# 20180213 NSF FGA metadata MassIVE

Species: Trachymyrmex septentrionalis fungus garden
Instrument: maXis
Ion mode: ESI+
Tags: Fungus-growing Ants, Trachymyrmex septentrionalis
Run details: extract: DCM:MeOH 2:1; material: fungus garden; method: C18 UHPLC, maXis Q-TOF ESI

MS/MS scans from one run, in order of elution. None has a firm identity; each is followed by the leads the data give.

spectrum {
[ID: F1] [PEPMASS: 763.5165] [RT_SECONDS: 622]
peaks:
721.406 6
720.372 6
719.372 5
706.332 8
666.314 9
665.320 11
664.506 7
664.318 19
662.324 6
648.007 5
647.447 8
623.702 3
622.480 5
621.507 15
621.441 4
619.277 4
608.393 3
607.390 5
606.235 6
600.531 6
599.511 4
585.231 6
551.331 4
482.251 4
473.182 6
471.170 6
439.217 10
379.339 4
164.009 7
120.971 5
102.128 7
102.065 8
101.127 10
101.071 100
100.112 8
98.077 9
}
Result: Fragments with one fitting formula: 102.128 C6H16N+, 102.065 C3H8N3O+, 101.071 C4H9N2O+, 100.112 C6H14N+.

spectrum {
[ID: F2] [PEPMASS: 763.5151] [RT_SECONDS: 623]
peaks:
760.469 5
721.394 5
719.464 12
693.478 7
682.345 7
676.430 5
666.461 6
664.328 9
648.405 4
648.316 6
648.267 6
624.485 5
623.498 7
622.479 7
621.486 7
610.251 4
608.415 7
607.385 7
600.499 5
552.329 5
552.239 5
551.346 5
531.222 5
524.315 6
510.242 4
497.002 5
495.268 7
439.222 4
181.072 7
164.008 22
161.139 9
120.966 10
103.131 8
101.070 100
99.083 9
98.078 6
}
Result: Fragments with one fitting formula: 161.139 C6H17N4O+, 101.070 C4H9N2O+.

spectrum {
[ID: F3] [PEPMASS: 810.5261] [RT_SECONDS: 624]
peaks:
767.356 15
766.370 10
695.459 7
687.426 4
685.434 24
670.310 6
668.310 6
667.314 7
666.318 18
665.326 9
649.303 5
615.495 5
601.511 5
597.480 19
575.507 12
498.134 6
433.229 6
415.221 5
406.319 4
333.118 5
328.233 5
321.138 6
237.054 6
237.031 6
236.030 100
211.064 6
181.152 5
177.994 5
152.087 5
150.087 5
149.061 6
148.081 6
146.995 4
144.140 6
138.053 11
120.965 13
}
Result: Ion C42H78NNaO10P+, likely [M+Na]+ of C42H78NO10P; structure open. Likely class: Glycerophospholipids. A better scan would help confirm this. Confidence 0.81.
Peak assignments: 687.426 C36H64O10P+; 685.434 C35H67NaO9P+; 237.054 C15H9O3+; 138.053 C5H9NNaO2+
Possible structures for C42H78NO10P [M+Na]+ (probability): 0.30 CCCCCC=CCC=CCCCCCCCC(=O)OC(COC(=O)CCCCCCCCCCCCCCC)COP(=O)(O)OCCNC(C)C(=O)O; 0.70 none of these

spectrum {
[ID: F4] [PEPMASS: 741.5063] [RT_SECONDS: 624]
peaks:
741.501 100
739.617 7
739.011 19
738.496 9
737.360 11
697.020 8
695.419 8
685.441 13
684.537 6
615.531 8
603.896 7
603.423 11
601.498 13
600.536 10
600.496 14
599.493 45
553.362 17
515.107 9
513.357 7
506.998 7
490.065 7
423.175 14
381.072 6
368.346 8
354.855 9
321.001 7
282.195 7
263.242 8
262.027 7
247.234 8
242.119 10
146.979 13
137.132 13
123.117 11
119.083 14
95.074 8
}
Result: Precursor loses C4H8 to 685.441. Fragments with one fitting formula: 137.132 C10H17+, 123.117 C9H15+.

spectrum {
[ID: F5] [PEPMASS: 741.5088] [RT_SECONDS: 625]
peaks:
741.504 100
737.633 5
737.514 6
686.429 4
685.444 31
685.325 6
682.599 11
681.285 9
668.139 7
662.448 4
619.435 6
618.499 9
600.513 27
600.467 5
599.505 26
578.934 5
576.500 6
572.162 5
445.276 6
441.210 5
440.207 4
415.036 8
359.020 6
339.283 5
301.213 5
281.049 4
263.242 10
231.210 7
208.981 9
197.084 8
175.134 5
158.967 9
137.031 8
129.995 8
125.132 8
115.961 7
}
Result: Precursor loses C4H8 to 685.444. Fragments with one fitting formula: 125.132 C9H17+.

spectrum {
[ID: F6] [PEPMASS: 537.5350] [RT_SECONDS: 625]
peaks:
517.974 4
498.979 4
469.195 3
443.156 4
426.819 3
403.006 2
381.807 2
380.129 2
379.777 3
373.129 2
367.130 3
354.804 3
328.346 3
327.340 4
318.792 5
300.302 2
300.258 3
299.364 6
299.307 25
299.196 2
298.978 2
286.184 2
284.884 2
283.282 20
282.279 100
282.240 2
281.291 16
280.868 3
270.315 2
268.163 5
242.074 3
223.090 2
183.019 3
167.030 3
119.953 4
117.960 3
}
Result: Tentatively N-[2-(hexadecanoylamino)ethyl]hexadecanamide, CCCCCCCCCCCCCCCC(=O)NCCNC(=O)CCCCCCCCCCCCCCC or a related isomer (C34H68N2O2, [M+H]+). Likely class: Fatty Acyls. A better scan would help confirm this. Confidence 0.59.
Peak assignments: 299.307 C18H39N2O+; 282.279 C18H36NO+
Possible structures for C34H68N2O2 [M+H]+ (probability): 0.59 N-[2-(hexadecanoylamino)ethyl]hexadecanamide, CCCCCCCCCCCCCCCC(=O)NCCNC(=O)CCCCCCCCCCCCCCC; 0.41 none of these

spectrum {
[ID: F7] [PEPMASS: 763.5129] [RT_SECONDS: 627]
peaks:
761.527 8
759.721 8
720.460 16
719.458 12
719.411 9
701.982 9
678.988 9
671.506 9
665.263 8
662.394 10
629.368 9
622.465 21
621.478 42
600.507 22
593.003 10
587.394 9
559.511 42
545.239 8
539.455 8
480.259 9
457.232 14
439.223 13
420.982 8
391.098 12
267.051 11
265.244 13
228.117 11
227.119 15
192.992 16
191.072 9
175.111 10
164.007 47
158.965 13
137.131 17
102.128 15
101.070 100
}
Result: Fragments with one fitting formula: 102.128 C6H16N+, 101.070 C4H9N2O+.

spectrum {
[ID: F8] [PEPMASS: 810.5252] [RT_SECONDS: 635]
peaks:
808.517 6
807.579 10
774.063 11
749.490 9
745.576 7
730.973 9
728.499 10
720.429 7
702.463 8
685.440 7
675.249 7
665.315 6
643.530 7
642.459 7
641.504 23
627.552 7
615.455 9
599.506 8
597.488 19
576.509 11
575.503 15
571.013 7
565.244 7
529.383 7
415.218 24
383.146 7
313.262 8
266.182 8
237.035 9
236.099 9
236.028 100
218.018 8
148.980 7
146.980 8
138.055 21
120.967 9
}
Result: Ion formula probably C42H78NNaO10P+. Confidence 0.69.
Peak assignments: 702.463 C35H70NNaO9P+; 627.552 C38H75O6+; 599.506 C39H67O4+; 236.028 C5H12NNaO6P+; 218.018 C5H10NNaO5P+; 138.055 C7H8NO2+; 120.967 C2H2O4P+

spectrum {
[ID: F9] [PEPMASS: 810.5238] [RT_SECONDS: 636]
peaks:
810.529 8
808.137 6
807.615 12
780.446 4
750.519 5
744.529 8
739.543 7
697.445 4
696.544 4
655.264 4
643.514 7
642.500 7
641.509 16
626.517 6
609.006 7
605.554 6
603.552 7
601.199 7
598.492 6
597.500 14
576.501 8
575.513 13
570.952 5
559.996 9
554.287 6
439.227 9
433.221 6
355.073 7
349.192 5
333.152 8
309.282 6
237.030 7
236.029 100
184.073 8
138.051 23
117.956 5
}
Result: Ion formula probably C42H78NNaO10P+. Likely class: Glycerophospholipids. Confidence 0.58.
Peak assignments: 810.529 precursor; 603.552 C36H75O6+; 554.287 C26H46NNaO8P+; 236.029 C5H12NNaO6P+

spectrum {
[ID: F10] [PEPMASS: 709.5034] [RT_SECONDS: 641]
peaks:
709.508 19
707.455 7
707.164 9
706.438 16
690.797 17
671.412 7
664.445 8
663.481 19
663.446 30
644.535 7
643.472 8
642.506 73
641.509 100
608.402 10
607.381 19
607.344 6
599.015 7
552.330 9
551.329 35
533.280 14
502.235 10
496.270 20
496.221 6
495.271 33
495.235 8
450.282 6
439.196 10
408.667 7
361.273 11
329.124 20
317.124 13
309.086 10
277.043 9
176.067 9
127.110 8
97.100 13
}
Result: Ion formula probably C37H74O10P+. Another ion of the same compound would help confirm this.

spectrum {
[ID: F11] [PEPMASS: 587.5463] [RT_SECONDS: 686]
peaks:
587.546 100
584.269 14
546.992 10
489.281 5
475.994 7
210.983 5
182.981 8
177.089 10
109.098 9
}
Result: The ion is C36H72N2NaO2+. Another ion of the same compound would help confirm this.

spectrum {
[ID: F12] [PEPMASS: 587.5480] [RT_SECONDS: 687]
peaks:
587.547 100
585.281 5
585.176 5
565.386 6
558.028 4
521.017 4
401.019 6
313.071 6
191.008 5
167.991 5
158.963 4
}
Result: Ion formula probably C36H72N2NaO2+. Another ion of the same compound would help confirm this.

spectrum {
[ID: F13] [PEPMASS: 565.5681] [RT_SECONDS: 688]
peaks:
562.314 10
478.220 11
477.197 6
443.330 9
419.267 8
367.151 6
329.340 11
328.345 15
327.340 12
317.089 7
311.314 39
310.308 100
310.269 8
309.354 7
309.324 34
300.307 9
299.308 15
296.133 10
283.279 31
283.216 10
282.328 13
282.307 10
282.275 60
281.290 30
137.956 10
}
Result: The ion is C36H73N2O2+. A better scan would help confirm this.

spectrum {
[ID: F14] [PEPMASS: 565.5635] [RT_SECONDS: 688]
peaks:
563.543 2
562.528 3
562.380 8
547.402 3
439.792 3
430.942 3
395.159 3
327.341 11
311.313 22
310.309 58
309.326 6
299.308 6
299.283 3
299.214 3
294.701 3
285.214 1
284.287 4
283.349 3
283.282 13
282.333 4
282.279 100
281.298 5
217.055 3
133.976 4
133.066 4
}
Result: Likely N-[2-(hexadecanoylamino)ethyl]octadecanamide, CCCCCCCCCCCCCCCCCC(=O)NCCNC(=O)CCCCCCCCCCCCCCC or a close isomer (C36H72N2O2, [M+H]+). Likely class: Fatty Acyls. A better scan would help confirm this. Confidence 0.74.
Peak assignments: 310.309 C20H40NO+; 309.326 C20H41N2+; 282.279 C18H36NO+
Possible structures for C36H72N2O2 [M+H]+ (probability): 0.74 N-[2-(hexadecanoylamino)ethyl]octadecanamide, CCCCCCCCCCCCCCCCCC(=O)NCCNC(=O)CCCCCCCCCCCCCCC; 0.26 none of these

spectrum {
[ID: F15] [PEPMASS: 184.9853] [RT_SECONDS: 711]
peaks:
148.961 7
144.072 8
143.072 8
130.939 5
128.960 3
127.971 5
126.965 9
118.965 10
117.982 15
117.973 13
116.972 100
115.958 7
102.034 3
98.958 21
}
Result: Likely inorganic or metal-containing ion. Confidence 0.80.

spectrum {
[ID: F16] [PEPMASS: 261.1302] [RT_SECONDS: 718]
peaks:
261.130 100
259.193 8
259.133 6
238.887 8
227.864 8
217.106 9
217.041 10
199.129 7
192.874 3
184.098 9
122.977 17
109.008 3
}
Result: Ion formula probably C10H22NaO6+.
